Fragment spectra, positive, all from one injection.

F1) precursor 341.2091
341.2097 (100, C20H30NaO3+ (precursor)), 295.1694 (10), 323.1636 (9), 109.1014 (7, C8H13+), 107.0856 (6, C8H11+), 281.1537 (6), 295.2051 (6), 81.0701 (6, C6H9+), 277.1584 (6), 323.2007 (5), 95.0857 (5, C7H11+), 171.1168 (5, C13H15+), 199.1122 (5, C14H15O+), 121.1012 (5, C9H13+), 119.0855 (5, C9H11+), 323.2406 (4), 133.1015 (4, C10H13+), 223.1487 (4, C17H19+), 83.0493 (4, C5H7O+), 221.1328 (4, C17H17+), 145.1012 (4, C11H13+), 123.0806 (4, C8H11O+), 195.1163 (4), 123.1167 (3, C9H15+), 267.1748 (3, C19H23O+), 249.1649 (3, C19H21+), 93.0698 (3, C7H9+), 83.0857 (3, C6H11+), 135.1173 (3, C10H15+), 95.0160 (3), 111.0805 (3, C7H11O+), 253.1222 (3), 323.1289 (3), 305.1512 (3), 263.1454 (3), 125.0591 (2, C7H9O2+)
Annotation: Ion formula C20H30NaO3+; adduct and structure open. Another ion of the same compound would help confirm this. (p = 0.98). Observed at 9.8 min.

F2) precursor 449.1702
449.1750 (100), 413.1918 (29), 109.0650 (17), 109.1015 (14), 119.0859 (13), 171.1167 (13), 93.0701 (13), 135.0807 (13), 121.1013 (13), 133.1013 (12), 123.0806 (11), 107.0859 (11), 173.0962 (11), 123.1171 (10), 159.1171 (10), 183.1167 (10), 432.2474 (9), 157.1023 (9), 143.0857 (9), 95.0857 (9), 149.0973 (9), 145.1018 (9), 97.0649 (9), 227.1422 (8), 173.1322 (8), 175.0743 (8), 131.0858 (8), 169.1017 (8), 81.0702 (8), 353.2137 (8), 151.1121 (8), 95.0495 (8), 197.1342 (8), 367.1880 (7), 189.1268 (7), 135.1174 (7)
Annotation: Small ions: 173.1322 C13H17+, 171.1167 C13H15+, 169.1017 C13H13+, 159.1171 C12H15+, 151.1121 C10H15O+, 145.1018 C11H13+, 143.0857 C11H11+, 135.1174 C10H15+, 135.0807 C9H11O+, 133.1013 C10H13+, 131.0858 C10H11+, 123.1171 C9H15+, 123.0806 C8H11O+, 121.1013 C9H13+, 119.0859 C9H11+, 109.1015 C8H13+, 109.0650 C7H9O+, 107.0859 C8H11+, 97.0649 C6H9O+, 95.0857 C7H11+, 95.0495 C6H7O+, 93.0701 C7H9+, 81.0702 C6H9+. Observed at 9.5 min.

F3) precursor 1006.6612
219.1745 (100, C15H23O+), 321.1334 (90, C17H21O6+), 163.1120 (63, C11H15O+), 415.1765 (60, C23H27O7+), 377.1959 (57, C21H29O6+), 107.0491 (46, C7H7O+), 487.1976 (42, C26H31O9+), 149.0599 (41, C9H9O2+), 653.2604 (38, C35H41O12+), 635.2492 (36), 83.0493 (32, C5H7O+), 599.3132 (30), 469.1849 (29, C26H29O8+), 471.2362 (27), 527.2979 (23), 543.2592 (23), 205.1228 (18, C13H17O2+), 691.3110 (17), 259.1701 (17, C17H23O2+), 581.3118 (15, C34H45O8+), 525.2488 (14), 563.2310 (14), 709.3240 (13, C39H49O12+), 747.3755 (12), 267.1220 (11, C14H19O5+), 619.2869 (9), 434.0899 (8), 407.6764 (8), 324.7976 (7), 260.1715 (7), 460.6982 (7), 203.1452 (7), 159.0809 (7, C11H11O+), 209.1613 (7), 547.8523 (6), 126.0626 (6)
Annotation: Tentative composition C59H92NO12+. (p = 0.58). Observed at 11.7 min.
Ranked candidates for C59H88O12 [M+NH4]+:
CC(C)(C)c1cc(CCC(=O)OCC(COC(=O)CCO)(COC(=O)CCc2cc(C(C)(C)C)c(O)c(C(C)(C)C)c2)COC(=O)CCc2cc(C(C)(C)C)c(O)c(C(C)(C)C)c2)cc(C(C)(C)C)c1O (in silico) 0.10
other 0.90

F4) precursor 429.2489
125.0964 (100, C8H13O+), 97.1013 (74, C7H13+), 411.2120 (37), 107.0858 (36, C8H11+), 227.1269 (30), 189.1124 (28, C9H17O4+), 83.0858 (23, C6H11+), 203.1282 (23, C10H19O4+), 135.0807 (21, C9H11O+), 81.0702 (19, C6H9+), 383.2220 (19), 109.1016 (17, C8H13+), 159.1171 (17, C12H15+), 119.0859 (14, C9H11+), 93.0701 (14, C7H9+), 157.1011 (14, C12H13+), 121.1013 (13, C9H13+), 95.0857 (13, C7H11+), 347.2007 (13), 147.1170 (13, C11H15+), 153.0911 (12, C9H13O2+), 109.0648 (12, C7H9O+), 145.1015 (12, C11H13+), 223.1495 (11), 133.1015 (11, C10H13+), 187.1114 (11, C13H15O+), 183.1178 (11, C14H15+), 105.0703 (11, C8H9+), 123.0806 (11, C8H11O+), 393.2045 (10), 79.0545 (10, C6H7+), 149.0968 (10, C10H13O+), 147.0806 (10, C10H11O+), 131.0857 (9, C10H11+), 351.1955 (9), 367.2284 (9)
Annotation: Tentative composition C22H37O8+. (p = 0.89). Observed at 9.4 min.

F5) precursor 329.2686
329.2694 (100, C19H37O4+ (precursor)), 95.0856 (99, C7H11+), 81.0701 (72, C6H9+), 135.1170 (53, C10H15+), 109.1013 (50, C8H13+), 83.0857 (50, C6H11+), 121.1012 (43, C9H13+), 265.2533 (37, C18H33O+), 293.2475 (37, C19H33O2+), 97.1013 (36, C7H13+), 247.2422 (32, C18H31+), 123.1169 (31, C9H15+), 149.1326 (29, C11H17+), 85.1013 (24, C6H13+), 107.0856 (23, C8H11+), 139.1115 (22, C9H15O+), 163.1483 (21, C12H19+), 93.0700 (20, C7H9+), 97.0649 (19, C6H9O+), 153.1276 (19, C10H17O+), 125.0963 (18, C8H13O+), 275.2369 (18, C19H31O+), 111.1170 (17, C8H15+), 111.0808 (16, C7H11O+), 137.1325 (14, C10H17+), 167.1430 (13, C11H19O+), 177.1638 (13, C13H21+), 191.1802 (12), 175.1485 (11, C13H19+), 195.1745 (10, C13H23O+), 161.1327 (10, C12H17+), 115.0757 (10, C6H11O2+), 181.1595 (9, C12H21O+), 79.0546 (8, C6H7+), 133.1017 (7, C10H13+), 179.1440 (7, C12H19O+)
Annotation: Likely Nonadecandioic acid, O=C(O)CCCCCCCCCCCCCCCCCC(=O)O or a close isomer (C19H36O4, [M+H]+). (p = 0.73). Observed at 10.6 min.
Ranked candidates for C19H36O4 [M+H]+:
Nonadecandioic acid, O=C(O)CCCCCCCCCCCCCCCCCC(=O)O 0.73
other 0.27

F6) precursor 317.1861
317.1824 (100), 299.1996 (63), 271.2061 (52), 257.1895 (35), 173.0448 (22), 271.1762 (21), 119.0857 (21, C9H11+), 253.1951 (20), 147.1171 (19, C11H15+), 155.0341 (19), 107.0857 (18, C8H11+), 95.0857 (18, C7H11+), 83.0494 (17, C5H7O+), 81.0701 (16, C6H9+), 173.1329 (16, C13H17+), 231.2023 (16), 239.1810 (16), 145.1015 (16, C11H13+), 243.1394 (15), 159.1175 (15, C12H15+), 171.1174 (15, C13H15+), 123.1170 (15, C9H15+), 109.1010 (14, C8H13+), 133.1017 (14, C10H13+), 135.1167 (14, C10H15+), 157.1015 (14, C12H13+), 135.0809 (13, C9H11O+), 131.0863 (13, C10H11+), 281.1906 (12), 161.1334 (11, C12H17+), 299.1672 (11), 211.1479 (11, C16H19+), 215.1433 (11, C15H19O+), 93.0701 (11, C7H9+), 177.1279 (11, C12H17O+), 183.1175 (10, C14H15+)
Annotation: Tentative composition C18H25N2O3+. This spectrum alone may not be enough to confirm it. (p = 0.56). Observed at 10.2 min.
Ranked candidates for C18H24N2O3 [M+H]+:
Amquinate, CCCc1cc2c(O)c(C(=O)OC)cnc2cc1N(CC)CC 0.10
CCC1=C(C)C(=O)NC1=Cc1[nH]c(C)c(C)c1CCC(=O)OC 0.05
other 0.85

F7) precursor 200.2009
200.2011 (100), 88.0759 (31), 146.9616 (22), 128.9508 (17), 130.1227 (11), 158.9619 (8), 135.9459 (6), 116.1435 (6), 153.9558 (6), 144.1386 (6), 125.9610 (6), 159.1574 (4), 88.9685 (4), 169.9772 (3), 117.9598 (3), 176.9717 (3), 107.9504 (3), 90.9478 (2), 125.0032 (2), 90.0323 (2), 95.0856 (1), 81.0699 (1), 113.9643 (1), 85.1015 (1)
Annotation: Likely formula C12H25NO ([M+H]+, ion C12H26NO+). Observed at 9.6 min.

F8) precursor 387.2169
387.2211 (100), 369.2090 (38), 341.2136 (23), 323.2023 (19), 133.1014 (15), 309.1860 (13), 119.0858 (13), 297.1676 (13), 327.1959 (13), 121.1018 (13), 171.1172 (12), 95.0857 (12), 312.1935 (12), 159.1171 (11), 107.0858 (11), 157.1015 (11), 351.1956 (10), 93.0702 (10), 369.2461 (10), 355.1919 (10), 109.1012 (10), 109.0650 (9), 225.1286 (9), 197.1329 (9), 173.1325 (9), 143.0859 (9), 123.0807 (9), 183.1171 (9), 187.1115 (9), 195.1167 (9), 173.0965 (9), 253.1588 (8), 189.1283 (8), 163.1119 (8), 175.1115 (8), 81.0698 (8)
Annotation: Precursor loses CH4O to 355.1919, 2 H2O to 351.1956, C2H4O2 to 327.1959. Small ions: 173.1325 C13H17+, 171.1172 C13H15+, 163.1119 C11H15O+, 159.1171 C12H15+, 157.1015 C12H13+, 143.0859 C11H11+, 133.1014 C10H13+, 123.0807 C8H11O+, 121.1018 C9H13+, 119.0858 C9H11+, 109.1012 C8H13+, 109.0650 C7H9O+, 107.0858 C8H11+, 95.0857 C7H11+, 93.0702 C7H9+, 81.0698 C6H9+. Observed at 9.4 min.

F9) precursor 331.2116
313.1805 (100), 285.1856 (94), 267.1749 (61), 111.0441 (59, C6H7O2+), 271.1692 (35), 239.1788 (34), 171.1172 (34, C13H15+), 183.1172 (32, C14H15+), 197.1331 (31, C15H17+), 95.0855 (30, C7H11+), 269.1906 (27), 107.0859 (26, C8H11+), 225.1642 (25), 157.1013 (24, C12H13+), 105.0700 (24, C8H9+), 159.1172 (22, C12H15+), 133.1013 (22, C10H13+), 147.1169 (22, C11H15+), 229.1225 (22, C15H17O2+), 119.0858 (21, C9H11+), 81.0702 (20, C6H9+), 109.1013 (20, C8H13+), 121.1012 (19, C9H13+), 135.1170 (19, C10H15+), 313.2164 (19), 93.0700 (18, C7H9+), 295.1693 (18), 185.1329 (17, C14H17+), 211.1487 (17, C16H19+), 153.1274 (16, C10H17O+), 131.0859 (16, C10H11+), 159.0805 (16, C11H11O+), 145.1016 (15, C11H13+), 175.1116 (15, C12H15O+), 253.1586 (15), 241.1959 (15)
Annotation: Likely formula C17H30O6 ([M+H]+, ion C17H31O6+). Class: Fatty Acyls. This scan alone may not settle the call. (p = 0.93). Observed at 9.8 min.

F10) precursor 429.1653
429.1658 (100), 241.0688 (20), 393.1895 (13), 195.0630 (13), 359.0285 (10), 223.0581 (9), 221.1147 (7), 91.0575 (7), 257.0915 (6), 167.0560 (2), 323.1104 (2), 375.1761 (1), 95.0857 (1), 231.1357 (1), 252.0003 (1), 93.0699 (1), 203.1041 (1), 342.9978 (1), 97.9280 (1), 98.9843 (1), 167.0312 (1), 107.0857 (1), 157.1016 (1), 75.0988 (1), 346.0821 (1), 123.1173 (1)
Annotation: Precursor loses HCl to 393.1895. Small ions: 95.0857 C7H11+, 93.0699 C7H9+. Observed at 10.2 min.

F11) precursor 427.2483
427.2498 (100, C26H35O5+ (precursor)), 409.2424 (52), 391.2285 (42, C26H31O3+), 367.2268 (38, C24H31O3+), 81.0702 (25, C6H9+), 95.0857 (23, C7H11+), 381.2441 (19, C25H33O3+), 109.1015 (19, C8H13+), 121.1014 (19, C9H13+), 119.0857 (18, C9H11+), 123.0808 (18, C8H11O+), 93.0700 (18, C7H9+), 107.0856 (17, C8H11+), 105.0699 (17, C8H9+), 209.1329 (17, C16H17+), 159.1173 (17, C12H15+), 175.1115 (16, C12H15O+), 349.2173 (16, C24H29O2+), 383.2201 (15), 109.0649 (15, C7H9O+), 363.2322 (15, C25H31O2+), 363.1949 (15, C24H27O3+), 185.0964 (15, C13H13O+), 145.1013 (15, C11H13+), 157.1015 (15, C12H13+), 213.1290 (14), 269.1541 (14, C18H21O2+), 111.0807 (14, C7H11O+), 223.1488 (13, C17H19+), 241.1227 (13, C16H17O2+), 151.1124 (13, C10H15O+), 133.1016 (13, C10H13+), 83.0492 (13, C5H7O+), 173.0964 (12, C12H13O+), 207.1175 (12, C16H15+), 221.1326 (12, C17H17+)
Annotation: Ion formula C26H35O5+; adduct and structure open. (p = 0.94). Observed at 9.4 min.

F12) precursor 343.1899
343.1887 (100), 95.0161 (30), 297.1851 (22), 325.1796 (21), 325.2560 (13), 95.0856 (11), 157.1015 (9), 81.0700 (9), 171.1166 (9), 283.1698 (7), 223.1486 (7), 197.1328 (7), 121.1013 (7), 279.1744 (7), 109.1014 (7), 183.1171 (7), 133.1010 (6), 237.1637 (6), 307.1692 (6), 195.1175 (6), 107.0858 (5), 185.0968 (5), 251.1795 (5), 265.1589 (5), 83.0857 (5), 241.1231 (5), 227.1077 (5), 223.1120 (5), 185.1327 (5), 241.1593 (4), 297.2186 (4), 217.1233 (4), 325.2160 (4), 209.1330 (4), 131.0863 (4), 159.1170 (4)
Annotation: Precursor loses H2O to 325.1796, CH2O2 to 297.1851, C2H4O2 to 283.1698, C6H10O4 to 197.1328. Small ions: 171.1166 C13H15+, 159.1170 C12H15+, 157.1015 C12H13+, 133.1010 C10H13+, 131.0863 C10H11+, 121.1013 C9H13+, 109.1014 C8H13+, 107.0858 C8H11+, 95.0856 C7H11+, 83.0857 C6H11+, 81.0700 C6H9+. Observed at 9.8 min.

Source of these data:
Source given for the study: environmental samples
Acquired on: Q Exactive
This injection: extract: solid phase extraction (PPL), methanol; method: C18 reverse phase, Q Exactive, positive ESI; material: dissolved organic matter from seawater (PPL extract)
Project: Lab ETNP 2017 and 2018
